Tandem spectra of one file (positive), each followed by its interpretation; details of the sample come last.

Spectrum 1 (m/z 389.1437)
127.038 100 C6H7O3+
389.144 50 C15H26NaO10+ (precursor)
345.151 30 C14H26NaO8+ (CO2 lost)
177.054 14 C10H9O3+
85.029 12 C4H5O2+
303.139 10
97.029 10 C5H5O2+
151.041 9
145.052 7
103.038 7 C4H7O3+
128.042 6
123.046 6
145.029 6 C9H5O2+
109.026 5 C4H6NaO2+
346.155 5
189.050 5
169.046 5 C6H10NaO4+
178.060 5
165.055 5 C9H9O3+
217.049 5
149.059 5
271.044 4 C9H12NaO8+
Call: C15H26NaO10+; most likely C15H26O10 as [M+Na]+. No structure assigned. Another ion of the same compound would help confirm this. Confidence 0.81. tR 164 s.

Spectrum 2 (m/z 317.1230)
123.045 100 C7H7O2+
99.081 40 C6H11O+
135.080 38 C9H11O+
127.039 26 C6H7O3+
109.065 25 C7H9O+
177.091 22 C11H13O2+
81.035 21
149.060 19 C9H9O2+
97.065 18 C6H9O+
141.055 18 C7H9O3+
111.044 17 C6H7O2+
111.081 17 C7H11O+
87.009 16 C3H3O3+
195.102 16 C11H15O3+
153.091 16 C9H13O2+
95.049 15 C6H7O+
149.096 14 C10H13O+
123.079 14
95.085 14 C7H11+
85.029 14 C4H5O2+
131.085 12 C10H11+
109.029 12 C6H5O2+
Call: C14H21O8+; most likely C14H20O8 as [M+H]+. No structure assigned. Confidence 0.81. tR 210 s.

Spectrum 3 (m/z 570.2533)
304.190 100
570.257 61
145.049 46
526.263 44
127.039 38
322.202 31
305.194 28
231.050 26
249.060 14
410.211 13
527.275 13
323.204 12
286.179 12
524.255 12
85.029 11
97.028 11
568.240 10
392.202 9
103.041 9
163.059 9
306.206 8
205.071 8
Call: Mass differences fit CO2 to 526.263. Low-mass fragments fit 127.039 C6H7O3+, 97.028 C5H5O2+, 85.029 C4H5O2+. tR 181 s.

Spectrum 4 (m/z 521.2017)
131.049 100 C9H7O+
163.075 23 C10H11O2+
161.060 19 C10H9O2+
201.165 15 C15H21+
387.131 14
228.086 13
103.054 11 C8H7+
169.122 10 C10H17O2+
347.100 10
519.171 9
132.053 9
207.065 7 C11H11O4+
154.050 5
127.038 4
133.062 4
305.090 4
369.122 4
145.101 3
105.069 3
475.180 3
170.124 3
145.050 3
Call: C26H33O11+; most likely C26H32O11 as [M+H]+. No structure assigned. Confidence 0.75. tR 201 s.

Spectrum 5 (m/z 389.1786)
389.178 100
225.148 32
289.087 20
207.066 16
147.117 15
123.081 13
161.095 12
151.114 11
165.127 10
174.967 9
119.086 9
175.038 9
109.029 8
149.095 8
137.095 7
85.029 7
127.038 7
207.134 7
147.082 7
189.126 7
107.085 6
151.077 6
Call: Low-mass fragments fit 165.127 C11H17O+, 147.117 C11H15+, 123.081 C8H11O+, 119.086 C9H11+, 109.029 C6H5O2+, 107.085 C8H11+, 85.029 C4H5O2+. tR 205 s.

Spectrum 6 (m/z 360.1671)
131.049 100 C9H7O+
163.075 35 C10H11O2+
219.018 27
103.054 17 C8H7+
237.029 14
132.052 12
201.009 9
255.040 8
175.038 8
170.993 7
207.064 7
165.056 6 C9H9O3+
147.045 6 C9H7O2+
127.037 6
161.011 5
Call: Likely coniferin, COc1cc(C=CCO)ccc1OC1OC(CO)C(O)C(O)C1O or a close isomer (C16H22O8, [M+NH4]+). Confidence 0.75. tR 106 s.
Structure candidates for C16H22O8 [M+NH4]+, most likely first: 38% coniferin, COc1cc(C=CCO)ccc1OC1OC(CO)C(O)C(O)C1O | 8% COc1cc(C=CCOC2OC(CO)C(O)C(O)C2O)ccc1O | 54% none of these

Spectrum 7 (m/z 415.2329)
177.128 100 C12H17O+
235.169 87 C15H23O2+
169.123 58 C10H17O2+
163.111 34 C11H15O+
219.174 24 C15H23O+
253.180 24 C15H25O3+
145.100 24 C11H13+
133.102 22 C10H13+
201.164 20 C15H21+
236.173 18
161.134 18 C12H17+
159.118 17
149.096 17 C10H13O+
187.112 16 C13H15O+
105.071 15 C8H9+
121.102 14
151.112 14 C10H15O+
237.186 13 C15H25O2+
189.163 13 C14H21+
147.116 12 C11H15+
217.158 11 C15H21O+
123.116 11 C9H15+
Call: C21H35O8+; most likely C21H34O8 as [M+H]+. No structure assigned. Confidence 0.79. tR 220 s.

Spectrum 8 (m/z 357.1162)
133.065 100 C9H9O+
161.060 57 C10H9O2+
193.086 30 C11H13O3+
357.118 14 C14H22NaO9+ (precursor)
131.049 10 C9H7O+
162.064 8
134.069 7
163.072 5 C8H12NaO2+
118.040 5
305.089 5
185.043 5 C6H10NaO5+
253.109 4
289.064 4
126.999 4
194.092 3
179.070 3
313.128 3
Call: C14H22NaO9+; most likely C14H22O9 as [M+Na]+. No structure assigned. This scan alone may not settle the call. Confidence 0.80. tR 186 s.

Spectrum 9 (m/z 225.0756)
147.043 100 C9H7O2+ (C2H6O3 lost)
119.049 81 C8H7O+
192.041 63 C10H8O4+•
149.023 59 C8H5O3+ (C3H8O2 lost)
91.055 54 C7H7+
175.039 48 C10H7O3+ (CH6O2 lost)
164.046 28 C9H8O3+•
179.069 28
132.020 27
118.042 23 C8H6O+•
207.065 18 C11H11O4+ (H2O lost)
177.018 17 C9H5O4+ (C2H8O lost)
146.035 17
135.046 14
176.043 13
121.028 13 C7H5O2+
136.051 12
157.040 9
150.026 9
134.035 8
145.027 8
117.033 8 C8H5O+
Call: Likely Sinapic acid, COc1cc(C=CC(=O)O)cc(OC)c1O or a close isomer (C11H12O5, [M+H]+). Class: Cinnamic acids and derivatives. Confidence 0.72. tR 189 s.
Structure candidates for C11H12O5 [M+H]+, most likely first: 28% Sinapic acid, COc1cc(C=CC(=O)O)cc(OC)c1O | 8% 3-(3-hydroxy-4,5-dimethoxyphenyl)prop-2-enoic acid, COc1cc(C=CC(=O)O)cc(O)c1OC | 64% none of these

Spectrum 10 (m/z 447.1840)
447.184 100 C18H32NaO11+ (precursor)
385.183 21 C17H30NaO8+ (CH2O3 lost)
387.166 9 C18H27O9+ (H5NaO2 lost)
303.141 7 C12H24NaO7+
445.168 6
386.188 4
265.178 4 C14H26NaO3+
388.167 3
127.039 3 C6H7O3+
429.171 2
304.147 2
118.090 2
329.083 1
345.161 1
383.172 1
85.029 1 C4H5O2+
Call: Tentative composition C18H32NaO11+. Confidence 0.55. tR 200 s.

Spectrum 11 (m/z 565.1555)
313.070 100 C17H13O6+
433.113 71 C21H21O10+
415.103 42 C21H19O9+
397.092 31 C21H17O8+
565.156 24 C26H29O14+ (precursor)
283.060 23 C16H11O5+
337.071 21 C19H13O6+
434.116 17
314.074 17
147.044 13 C9H7O2+
367.081 13 C20H15O7+
379.082 12
416.107 10
398.097 8
343.081 7 C18H15O7+
296.128 5
284.065 5
338.074 4
295.062 4 C17H11O5+
271.060 4 C15H11O5+
445.112 4
323.090 4
Call: Tentatively O=c1cc(-c2ccc(O)cc2)oc2c(C3OC(CO)C(O)C(O)C3OC3OC(CO)C(O)C3O)c(O)cc(O)c12 or a related isomer (C26H28O14, [M+H]+). Class: Flavonoids. Confidence 0.52. tR 223 s.
Structure candidates for C26H28O14 [M+H]+, most likely first: 10% Isovitexin 2''-O-arabinoside, O=c1cc(-c2ccc(O)cc2)oc2cc(O)c(C3OC(CO)C(O)C(O)C3OC3OCC(O)C(O)C3O)c(O)c12 | 6% O=c1cc(-c2ccc(O)cc2)oc2c(C3OC(CO)C(O)C(O)C3OC3OCC(O)C(O)C3O)c(O)cc(O)c12 | 4% O=c1cc(-c2ccc(O)cc2)oc2c(C3OC(CO)C(O)C(O)C3OC3OC(CO)C(O)C3O)c(O)cc(O)c12 | 80% none of these

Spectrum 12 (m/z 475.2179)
149.096 100 C10H13O+
209.154 78 C13H21O2+
191.142 75
137.096 61 C9H13O+
147.044 56 C9H7O2+
151.113 51 C10H15O+
163.149 32 C12H19+
173.134 32 C13H17+
207.138 28 C13H19O2+
149.132 27 C11H17+
107.085 24 C8H11+
127.039 23 C6H7O3+
133.102 20 C10H13+
121.102 19 C9H13+
147.118 18 C11H15+
123.081 17 C8H11O+
210.157 17
135.080 17 C9H11O+
153.091 15 C9H13O2+
192.146 14
150.101 14
225.148 14 C13H21O3+
Call: C22H35O11+; most likely C22H34O11 as [M+H]+. No structure assigned. Confidence 0.81. tR 234 s.

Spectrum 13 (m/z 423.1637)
423.162 100 C19H28NaO9+ (precursor)
177.055 20 C10H9O3+
145.022 4
229.077 3
220.066 2
Call: C19H28NaO9+; most likely C19H28O9 as [M+Na]+. No structure assigned. Another ion of the same compound would help confirm this. Confidence 0.73. tR 127 s.

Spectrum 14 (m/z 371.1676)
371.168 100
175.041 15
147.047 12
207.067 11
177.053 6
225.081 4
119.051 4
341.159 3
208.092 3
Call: Tentative composition C16H28NaO8+. This scan alone may not settle the call. tR 174 s.

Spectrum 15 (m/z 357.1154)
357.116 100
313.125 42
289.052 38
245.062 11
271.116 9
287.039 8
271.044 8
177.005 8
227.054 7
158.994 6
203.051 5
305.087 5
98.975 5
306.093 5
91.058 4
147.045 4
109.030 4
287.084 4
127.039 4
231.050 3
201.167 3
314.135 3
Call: C14H22NaO9+; most likely C14H22O9 as [M+Na]+. No structure assigned. tR 205 s.

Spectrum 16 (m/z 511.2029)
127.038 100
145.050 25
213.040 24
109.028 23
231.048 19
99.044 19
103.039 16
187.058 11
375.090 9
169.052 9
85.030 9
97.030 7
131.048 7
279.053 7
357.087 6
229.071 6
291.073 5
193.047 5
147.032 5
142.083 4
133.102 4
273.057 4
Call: Low-mass fragments fit 103.039 C4H7O3+, 99.044 C5H7O2+. tR 217 s.

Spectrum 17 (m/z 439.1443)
127.039 100 C6H7O3+
145.050 22 C6H9O4+
109.028 22 C6H5O2+
99.044 20 C5H7O2+
103.040 19 C4H7O3+
231.050 15 C9H11O7+
213.037 13
128.043 10
85.030 9
129.017 7
97.028 7 C5H5O2+
253.071 5
339.075 5
273.064 5
159.030 5 C6H7O5+
375.099 4
Call: C17H27O13+; most likely C17H26O13 as [M+H]+. No structure assigned. Class: Saccharolipids. Confidence 0.82. tR 165 s.

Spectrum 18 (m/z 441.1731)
441.173 100 C19H30NaO10+ (precursor)
397.182 65 C18H30NaO8+ (CO2 lost)
438.218 29
289.053 28 C9H14NaO9+
439.226 20
355.173 19 C16H28NaO7+ (C3H2O3 lost)
439.162 13
398.190 12
271.043 11 C9H12NaO8+
423.157 9
287.037 8 C9H12NaO9+
424.167 8
395.165 7
245.066 7 C10H13O7+
127.041 6
227.051 6
133.102 5 C10H13+
193.119 5 C10H18NaO2+
203.053 5 C6H12NaO6+
109.028 5 C6H5O2+
290.055 5
353.153 4
Call: C19H30NaO10+; most likely C19H30O10 as [M+Na]+. No structure assigned. This scan alone may not settle the call. Confidence 0.93. tR 235 s.
Structure candidates for C19H30O10 [M+Na]+, most likely first: 11% CC(C)C1=CC(OC2OC(COC(=O)CC(=O)O)C(O)C(O)C2O)C(C)(O)CC1 | 7% C=CC(C)(O)CCC=C(C)COC1OC(COC(=O)CC(=O)O)C(O)C(O)C1O (in silico) | 82% none of these

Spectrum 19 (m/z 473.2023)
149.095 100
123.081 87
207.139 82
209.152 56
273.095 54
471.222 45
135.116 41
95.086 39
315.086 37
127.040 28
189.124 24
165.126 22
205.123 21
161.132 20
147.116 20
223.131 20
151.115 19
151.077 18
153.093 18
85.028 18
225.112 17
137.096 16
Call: Mass differences fit C12H20O10 to 149.095. Low-mass fragments fit 137.096 C9H13O+, 123.081 C8H11O+, 95.086 C7H11+, 85.028 C4H5O2+. tR 216 s.

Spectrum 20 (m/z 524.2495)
362.197 100 C20H28NO5+
524.247 30 C26H38NO10+ (precursor)
363.199 26
344.183 8
252.159 8 C14H22NO3+
364.201 5
177.056 4 C10H9O3+
298.182 3
Call: C26H38NO10+; most likely C26H37NO10 as [M+H]+. No structure assigned. Confidence 0.86. tR 181 s.

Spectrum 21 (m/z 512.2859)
512.286 100 C26H42NO9+ (precursor)
350.233 28 C20H32NO4+
332.221 5 C20H30NO3+
351.236 4
494.274 2 C26H40NO8+ (H2O lost)
247.158 2
333.224 2
161.060 2 C10H9O2+
337.105 2
232.135 1
467.182 1
495.276 1
133.067 1
Call: C26H42NO9+; most likely C26H41NO9 as [M+H]+. No structure assigned. Confidence 0.79. tR 171 s.

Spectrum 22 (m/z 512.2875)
512.286 100 C26H42NO9+ (precursor)
350.232 24 C20H32NO4+
351.235 8
332.228 6
494.276 4 C26H40NO8+ (H2O lost)
Call: C26H42NO9+; most likely C26H41NO9 as [M+H]+. No structure assigned. Confidence 0.80. tR 148 s.

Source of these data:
Source given for the study: food metagenome
MS platform: maXis
Preparation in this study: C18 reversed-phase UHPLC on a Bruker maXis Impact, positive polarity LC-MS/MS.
Setting: food
Method: maXis Impact C18 RP-UHPLC positive mode
Material: shishito pepper
Study: GFOP CMI workshop test data
Tags: CMI workshop
Repository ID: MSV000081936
